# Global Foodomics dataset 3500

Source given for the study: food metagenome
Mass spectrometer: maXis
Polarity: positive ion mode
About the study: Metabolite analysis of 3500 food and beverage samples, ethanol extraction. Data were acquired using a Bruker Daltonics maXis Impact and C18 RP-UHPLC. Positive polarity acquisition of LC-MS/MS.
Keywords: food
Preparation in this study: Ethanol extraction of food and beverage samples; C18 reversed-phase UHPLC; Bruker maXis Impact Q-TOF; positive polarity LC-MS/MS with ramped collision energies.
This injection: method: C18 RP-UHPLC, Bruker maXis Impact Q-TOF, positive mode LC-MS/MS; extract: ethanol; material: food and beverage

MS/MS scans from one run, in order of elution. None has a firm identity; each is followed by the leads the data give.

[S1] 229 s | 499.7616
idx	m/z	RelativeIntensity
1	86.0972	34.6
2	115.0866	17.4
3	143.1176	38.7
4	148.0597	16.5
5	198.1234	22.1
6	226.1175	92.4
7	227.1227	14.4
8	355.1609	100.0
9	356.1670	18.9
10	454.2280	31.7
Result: By mass alone: 115.0866 C5H11N2O+, 86.0972 C5H12N+.

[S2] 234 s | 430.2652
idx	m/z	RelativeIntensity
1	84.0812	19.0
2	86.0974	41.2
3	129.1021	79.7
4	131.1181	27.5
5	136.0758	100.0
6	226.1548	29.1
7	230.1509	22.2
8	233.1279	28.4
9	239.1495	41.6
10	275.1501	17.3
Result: By mass alone: 86.0974 C5H12N+, 84.0812 C5H10N+.

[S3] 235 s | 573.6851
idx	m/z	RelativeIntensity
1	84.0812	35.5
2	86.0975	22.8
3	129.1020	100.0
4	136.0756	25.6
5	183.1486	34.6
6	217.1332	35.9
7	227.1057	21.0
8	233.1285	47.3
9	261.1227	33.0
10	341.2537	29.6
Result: By mass alone: 84.0812 C5H10N+.

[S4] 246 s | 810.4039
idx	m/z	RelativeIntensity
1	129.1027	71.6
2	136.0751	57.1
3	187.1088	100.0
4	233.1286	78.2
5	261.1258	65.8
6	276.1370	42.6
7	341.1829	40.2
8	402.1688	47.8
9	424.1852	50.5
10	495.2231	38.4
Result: Ion formula probably C40H56N7O11+.

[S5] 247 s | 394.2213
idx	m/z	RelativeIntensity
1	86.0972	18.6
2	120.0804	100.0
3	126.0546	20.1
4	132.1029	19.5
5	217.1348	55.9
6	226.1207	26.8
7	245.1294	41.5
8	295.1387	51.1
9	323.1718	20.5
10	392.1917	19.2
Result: By mass alone: 132.1029 C6H14NO2+, 120.0804 C8H10N+, 86.0972 C5H12N+.

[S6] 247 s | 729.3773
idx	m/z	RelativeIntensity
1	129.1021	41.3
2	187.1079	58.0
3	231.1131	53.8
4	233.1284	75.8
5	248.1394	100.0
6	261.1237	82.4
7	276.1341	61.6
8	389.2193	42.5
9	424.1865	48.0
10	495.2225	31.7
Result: Unknown.

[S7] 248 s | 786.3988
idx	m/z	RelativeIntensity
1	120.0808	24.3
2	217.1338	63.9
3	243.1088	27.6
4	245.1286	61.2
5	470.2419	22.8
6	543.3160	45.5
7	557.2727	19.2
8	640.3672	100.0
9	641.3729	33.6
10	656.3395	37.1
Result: By mass alone: 120.0808 C8H10N+.

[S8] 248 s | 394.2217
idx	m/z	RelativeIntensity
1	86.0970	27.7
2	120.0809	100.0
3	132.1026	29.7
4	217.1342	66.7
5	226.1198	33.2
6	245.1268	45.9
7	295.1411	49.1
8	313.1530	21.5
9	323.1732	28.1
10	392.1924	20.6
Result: By mass alone: 132.1026 C6H14NO2+, 120.0809 C8H10N+, 86.0970 C5H12N+.

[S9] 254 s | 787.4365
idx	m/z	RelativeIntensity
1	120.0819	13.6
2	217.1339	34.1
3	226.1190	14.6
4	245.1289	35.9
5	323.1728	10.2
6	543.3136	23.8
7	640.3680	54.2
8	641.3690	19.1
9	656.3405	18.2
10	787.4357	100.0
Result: Tentatively CC(C)CC(NC(=O)C(NC(=O)C(CO)NC(=O)C(CCC(N)=O)NC(=O)C1CCCN1C(=O)C1CCCN1C(=O)C(N)Cc1ccccc1)C(C)C)C(=O)O or a related isomer (C38H58N8O10, [M+H]+).
Candidates for C38H58N8O10 [M+H]+, with the chance of each: CC(C)CC(NC(=O)C(NC(=O)C(CO)NC(=O)C(CCC(N)=O)NC(=O)C1CCCN1C(=O)C1CCCN1C(=O)C(N)Cc1ccccc1)C(C)C)C(=O)O 56%; none of these 44%

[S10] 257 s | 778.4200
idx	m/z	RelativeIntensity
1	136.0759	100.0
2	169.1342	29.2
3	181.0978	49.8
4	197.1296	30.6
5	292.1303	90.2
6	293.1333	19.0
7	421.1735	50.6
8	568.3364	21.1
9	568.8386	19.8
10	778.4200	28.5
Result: By mass alone: 169.1342 C9H17N2O+.

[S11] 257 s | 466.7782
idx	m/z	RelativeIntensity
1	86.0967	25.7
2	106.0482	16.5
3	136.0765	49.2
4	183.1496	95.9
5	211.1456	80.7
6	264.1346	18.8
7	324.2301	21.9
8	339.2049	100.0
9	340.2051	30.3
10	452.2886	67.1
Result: By mass alone: 136.0765 C8H10NO+, 86.0967 C5H12N+.

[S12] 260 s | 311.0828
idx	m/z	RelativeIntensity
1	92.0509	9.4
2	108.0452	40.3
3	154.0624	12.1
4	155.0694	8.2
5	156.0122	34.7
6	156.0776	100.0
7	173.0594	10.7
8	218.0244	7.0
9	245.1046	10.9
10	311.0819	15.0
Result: Likely Sulfadimethoxine, COc1cc(NS(=O)(=O)c2ccc(N)cc2)nc(OC)n1 (C12H14N4O4S, [M+H]+).
Candidates for C12H14N4O4S [M+H]+, with the chance of each: Sulfadimethoxine, COc1cc(NS(=O)(=O)c2ccc(N)cc2)nc(OC)n1 79%; sulphamoprine, COc1cc(OC)nc(NS(=O)(=O)c2ccc(N)cc2)n1 9%; Sulfadoxine, COc1ncnc(NS(=O)(=O)c2ccc(N)cc2)c1OC 5%; none of these 7%

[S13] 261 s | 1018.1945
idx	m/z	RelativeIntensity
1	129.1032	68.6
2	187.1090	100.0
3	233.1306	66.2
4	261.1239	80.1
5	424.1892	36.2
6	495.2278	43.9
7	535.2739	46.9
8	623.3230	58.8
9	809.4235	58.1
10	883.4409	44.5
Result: By mass alone: 129.1032 C6H13N2O+.

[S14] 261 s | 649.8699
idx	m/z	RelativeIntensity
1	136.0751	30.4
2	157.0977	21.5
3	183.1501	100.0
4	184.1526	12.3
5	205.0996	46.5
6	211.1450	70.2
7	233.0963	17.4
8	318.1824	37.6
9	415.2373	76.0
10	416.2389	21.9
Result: Not annotated.

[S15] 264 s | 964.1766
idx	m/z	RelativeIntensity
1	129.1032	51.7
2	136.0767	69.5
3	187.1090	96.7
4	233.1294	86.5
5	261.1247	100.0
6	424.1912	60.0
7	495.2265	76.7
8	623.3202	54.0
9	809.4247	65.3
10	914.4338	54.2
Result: By mass alone: 136.0767 C8H10NO+, 129.1032 C6H13N2O+.
